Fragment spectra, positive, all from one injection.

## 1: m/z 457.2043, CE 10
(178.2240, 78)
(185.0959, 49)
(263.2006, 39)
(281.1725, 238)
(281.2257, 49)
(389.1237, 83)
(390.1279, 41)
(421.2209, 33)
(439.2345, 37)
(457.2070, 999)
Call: Composition C20H34NaO10+; not identified further. A better scan would help confirm this.

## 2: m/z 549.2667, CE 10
(305.1847, 10)
(336.1881, 9)
(373.2351, 43) C21H34NaO4+
(373.2729, 9) C22H38NaO3+
(531.2949, 11)
(549.2664, 999) C27H42NaO10+ precursor
Call: C27H42NaO10+; most likely C27H42O10 as [M+Na]+. No structure assigned. (p = 0.86).

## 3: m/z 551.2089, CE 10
(73.9034, 50)
(136.0419, 47)
(148.9495, 51)
(225.0842, 49)
(375.1781, 624) C19H28NaO6+
(375.2129, 60)
(375.2520, 66)
(389.1615, 64)
(401.9845, 49)
(551.2076, 999) C25H36NaO12+ precursor
Call: C25H36NaO12+; most likely C25H36O12 as [M+Na]+. No structure assigned. This ion alone may not settle the call. (p = 0.87).

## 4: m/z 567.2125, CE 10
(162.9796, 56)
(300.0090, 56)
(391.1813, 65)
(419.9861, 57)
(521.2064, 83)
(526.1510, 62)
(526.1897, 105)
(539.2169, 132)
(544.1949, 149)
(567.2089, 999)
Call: Precursor loses CO to 539.2169, CH2O2 to 521.2064, C6H8O6 to 391.1813.

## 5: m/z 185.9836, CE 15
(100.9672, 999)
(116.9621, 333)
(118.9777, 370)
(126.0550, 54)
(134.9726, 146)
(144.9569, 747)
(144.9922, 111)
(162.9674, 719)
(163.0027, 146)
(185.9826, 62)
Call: Likely inorganic or metal-containing ion. (p = 0.80).

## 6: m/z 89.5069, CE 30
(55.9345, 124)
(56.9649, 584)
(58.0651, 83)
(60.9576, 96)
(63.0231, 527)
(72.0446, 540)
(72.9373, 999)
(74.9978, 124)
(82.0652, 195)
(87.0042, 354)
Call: Unassigned.

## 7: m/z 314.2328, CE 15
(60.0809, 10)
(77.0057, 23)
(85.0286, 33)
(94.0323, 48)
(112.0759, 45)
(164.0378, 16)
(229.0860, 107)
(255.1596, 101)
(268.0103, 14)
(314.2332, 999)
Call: Ion formula probably C17H32NO4+.

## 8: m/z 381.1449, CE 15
(159.0919, 18)
(177.0548, 999) C10H9O3+
(321.0648, 11)
(339.0746, 13)
(345.1713, 10)
(363.1797, 30)
(381.1485, 27) C21H21N2O5+ precursor
Call: [M+H]+ of C21H20N2O5; probably COc1cc(C=CC(=O)NC(Cc2c[nH]c3ccccc23)C(=O)O)ccc1O or a near isomer. Class: Carboxylic acids and derivatives. (p = 0.74).
Possible structures for C21H20N2O5 [M+H]+ (probability): COc1cc(C=CC(=O)NC(Cc2c[nH]c3ccccc23)C(=O)O)ccc1O 0.45 | other 0.55

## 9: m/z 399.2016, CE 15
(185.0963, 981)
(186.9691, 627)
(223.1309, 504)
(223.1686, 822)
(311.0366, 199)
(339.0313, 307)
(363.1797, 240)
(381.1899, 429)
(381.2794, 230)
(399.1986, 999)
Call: Precursor loses 2 H2O to 363.1797, C6H8O6 to 223.1686.

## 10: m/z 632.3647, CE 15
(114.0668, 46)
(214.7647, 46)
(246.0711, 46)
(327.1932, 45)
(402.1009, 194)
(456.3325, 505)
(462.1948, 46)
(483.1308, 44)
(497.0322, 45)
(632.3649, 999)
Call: Precursor loses C6H8O6 to 456.3325. Fragments with one fitting formula: 114.0668 C4H8N3O+.

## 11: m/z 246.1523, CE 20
(67.0542, 110) C5H7+
(81.0701, 389) C6H9+
(85.0286, 151) C4H5O2+
(120.0658, 431)
(123.1170, 999) C9H15+
(133.1011, 128) C10H13+
(151.1117, 156) C10H15O+ (C2H9NOS lost)
(169.1226, 615) C10H17O2+ (C2H7NS lost)
(223.0644, 128)
(229.1254, 119) C12H21O2S+ (NH3 lost)
Call: C12H24NO2S+; most likely C12H23NO2S as [M+H]+. No structure assigned. (p = 0.80).

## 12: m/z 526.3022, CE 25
(141.0185, 113) C6H5O4+
(161.1328, 113) C12H17+
(255.2111, 68) C19H27+
(297.2220, 132) C21H29O+
(315.2323, 244) C21H31O2+
(333.1743, 114)
(333.2433, 999) C21H33O3+
(351.1860, 180)
(351.2152, 767)
(351.2546, 522) C21H35O4+
Call: Ion formula probably C27H44NO9+. (p = 0.55).

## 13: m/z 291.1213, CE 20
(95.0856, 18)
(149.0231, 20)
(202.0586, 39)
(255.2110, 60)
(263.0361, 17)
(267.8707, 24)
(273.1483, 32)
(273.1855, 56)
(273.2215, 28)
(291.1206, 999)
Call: Ion formula probably C14H20NaO5+. Possibly formed in the source.

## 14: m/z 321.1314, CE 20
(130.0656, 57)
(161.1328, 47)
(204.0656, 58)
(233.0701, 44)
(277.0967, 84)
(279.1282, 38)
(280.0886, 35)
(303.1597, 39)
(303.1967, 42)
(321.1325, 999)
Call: Fragments with one fitting formula: 161.1328 C12H17+, 130.0656 C9H8N+. Often a marker: 130.0656 (indole methylene); isomers are possible.

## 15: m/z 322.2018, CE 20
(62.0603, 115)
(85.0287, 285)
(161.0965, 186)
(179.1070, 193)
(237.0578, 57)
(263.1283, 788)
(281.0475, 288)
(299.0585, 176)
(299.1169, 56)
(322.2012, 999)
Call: Precursor loses C3H9N to 263.1283. Fragments with one fitting formula: 85.0287 C4H5O2+, 62.0603 C2H8NO+.

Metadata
Species named by the depositors: Homo sapiens
Data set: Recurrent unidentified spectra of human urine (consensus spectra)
